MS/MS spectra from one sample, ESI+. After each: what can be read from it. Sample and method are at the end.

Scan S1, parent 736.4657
109.0006 Th / 17; 138.0303 Th / 69 = C7H6O3+•; 156.0440 Th / 8 = C10H6NO+; 166.0279 Th / 100; 167.0318 Th / 8; 184.0403 Th / 86 = C11H6NO2+; 185.0434 Th / 9; 202.0518 Th / 95; 203.0549 Th / 9; 262.0758 Th / 15 = C6H16NO10+; 335.2082 Th / 14 = C16H31O7+; 409.2473 Th / 13 = C22H35NO6+•; 421.3396 Th / 11; 423.2661 Th / 18; 439.3508 Th / 28; 440.3528 Th / 9; 622.4124 Th / 9 = C38H56NO6+; 640.4199 Th / 92 = C38H58NO7+; 641.4243 Th / 47 = C35H61O10+; 642.4253 Th / 11; 658.4333 Th / 29 = C38H60NO8+; 659.4348 Th / 16 = C35H63O11+
Call: Ion formula probably C40H66NO11+. Estimated probability 0.81. Eluted at 266 s.

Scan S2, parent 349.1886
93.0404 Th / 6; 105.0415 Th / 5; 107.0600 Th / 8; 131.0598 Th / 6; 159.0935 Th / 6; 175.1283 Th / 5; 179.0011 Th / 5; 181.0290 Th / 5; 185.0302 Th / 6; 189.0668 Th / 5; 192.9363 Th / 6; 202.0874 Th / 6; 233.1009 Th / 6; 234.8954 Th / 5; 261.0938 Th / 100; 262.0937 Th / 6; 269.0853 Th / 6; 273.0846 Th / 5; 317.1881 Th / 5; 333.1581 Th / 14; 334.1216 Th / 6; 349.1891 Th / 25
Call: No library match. No confident formula. By mass alone: 131.0598 C8H7N2+, 107.0600 C6H7N2+. Eluted at 272 s.

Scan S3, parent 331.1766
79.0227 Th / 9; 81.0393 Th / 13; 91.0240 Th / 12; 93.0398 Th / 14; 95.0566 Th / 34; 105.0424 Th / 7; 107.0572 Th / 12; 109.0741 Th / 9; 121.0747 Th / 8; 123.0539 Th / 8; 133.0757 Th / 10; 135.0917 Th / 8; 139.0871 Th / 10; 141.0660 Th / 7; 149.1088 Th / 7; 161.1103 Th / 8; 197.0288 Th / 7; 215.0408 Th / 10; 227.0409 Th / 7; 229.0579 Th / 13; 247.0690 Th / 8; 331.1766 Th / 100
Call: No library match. No confident formula. By mass alone: 141.0660 C6H9N2O2+, 139.0871 C7H11N2O+, 135.0917 C8H11N2+, 133.0757 C8H9N2+. Eluted at 276 s.

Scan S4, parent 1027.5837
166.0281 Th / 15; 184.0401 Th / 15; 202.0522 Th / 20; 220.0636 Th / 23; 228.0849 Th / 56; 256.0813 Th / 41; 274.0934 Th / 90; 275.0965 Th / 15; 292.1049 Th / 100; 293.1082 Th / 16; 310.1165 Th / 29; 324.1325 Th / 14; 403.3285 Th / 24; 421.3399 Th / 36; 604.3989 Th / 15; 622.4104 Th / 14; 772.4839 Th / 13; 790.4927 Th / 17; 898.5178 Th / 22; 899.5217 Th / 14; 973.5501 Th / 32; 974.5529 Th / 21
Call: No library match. No confident formula. Mass differences fit 3 H2O to 973.5501. Eluted at 300 s.

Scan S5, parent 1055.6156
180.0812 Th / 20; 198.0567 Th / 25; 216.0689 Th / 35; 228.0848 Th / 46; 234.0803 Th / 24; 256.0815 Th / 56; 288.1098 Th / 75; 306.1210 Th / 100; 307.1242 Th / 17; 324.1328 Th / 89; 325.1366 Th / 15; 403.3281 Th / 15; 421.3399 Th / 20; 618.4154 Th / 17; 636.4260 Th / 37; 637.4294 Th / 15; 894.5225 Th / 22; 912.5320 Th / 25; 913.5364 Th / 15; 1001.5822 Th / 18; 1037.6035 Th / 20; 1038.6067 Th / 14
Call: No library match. No confident formula. Mass differences fit H2O to 1037.6035, 3 H2O to 1001.5822. Eluted at 320 s.

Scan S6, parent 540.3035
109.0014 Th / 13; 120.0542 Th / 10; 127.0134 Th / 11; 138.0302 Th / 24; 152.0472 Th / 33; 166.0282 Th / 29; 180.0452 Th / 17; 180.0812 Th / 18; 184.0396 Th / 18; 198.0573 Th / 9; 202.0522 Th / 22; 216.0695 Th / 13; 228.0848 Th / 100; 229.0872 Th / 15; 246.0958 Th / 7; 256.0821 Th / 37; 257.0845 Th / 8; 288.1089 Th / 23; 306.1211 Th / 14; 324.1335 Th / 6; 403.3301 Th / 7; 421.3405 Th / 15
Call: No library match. No confident formula. Eluted at 332 s.

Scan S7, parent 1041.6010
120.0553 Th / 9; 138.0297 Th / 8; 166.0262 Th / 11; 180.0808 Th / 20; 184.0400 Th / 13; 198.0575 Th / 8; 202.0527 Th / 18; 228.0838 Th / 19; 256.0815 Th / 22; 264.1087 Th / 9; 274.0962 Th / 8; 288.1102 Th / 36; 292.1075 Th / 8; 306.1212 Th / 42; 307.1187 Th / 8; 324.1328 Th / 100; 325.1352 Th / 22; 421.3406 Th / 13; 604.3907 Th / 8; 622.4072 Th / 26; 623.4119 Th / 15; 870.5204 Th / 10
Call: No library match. No confident formula. By mass alone: 138.0297 C5H4N3O2+. Eluted at 369 s.

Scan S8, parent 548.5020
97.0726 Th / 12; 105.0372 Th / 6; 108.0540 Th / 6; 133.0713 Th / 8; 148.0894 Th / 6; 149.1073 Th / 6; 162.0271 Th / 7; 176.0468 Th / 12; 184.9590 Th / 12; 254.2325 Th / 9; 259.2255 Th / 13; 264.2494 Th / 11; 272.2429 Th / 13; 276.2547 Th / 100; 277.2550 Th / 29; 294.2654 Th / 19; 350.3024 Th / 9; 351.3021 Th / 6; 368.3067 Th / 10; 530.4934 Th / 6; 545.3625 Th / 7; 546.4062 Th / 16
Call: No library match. Candidate ion formulas, none certain: C35H66NO3+ 0.24. By mass alone: 149.1073 C9H13N2+. Eluted at 460 s.

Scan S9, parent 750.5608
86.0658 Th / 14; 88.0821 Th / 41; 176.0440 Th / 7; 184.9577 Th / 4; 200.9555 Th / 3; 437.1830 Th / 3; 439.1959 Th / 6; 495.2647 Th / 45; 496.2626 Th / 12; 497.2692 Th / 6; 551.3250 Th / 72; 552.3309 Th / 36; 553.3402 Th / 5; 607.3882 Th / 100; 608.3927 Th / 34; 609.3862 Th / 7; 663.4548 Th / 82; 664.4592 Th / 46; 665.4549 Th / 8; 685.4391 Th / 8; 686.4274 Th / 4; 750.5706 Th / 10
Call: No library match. Candidate ion formulas, none certain: C40H82NO7P2+ 0.08. Eluted at 509 s.

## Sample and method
Organism listed for the study: Several mushrooms species
Acquired on: impact HD
Material: mushroom fruiting body tissue
Setting: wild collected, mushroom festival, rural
Extract: methanol
Project: Mount Pisgah Mushrooms 2019 Samples
Keywords: Mushrooms, Mount Pisgah
Accession: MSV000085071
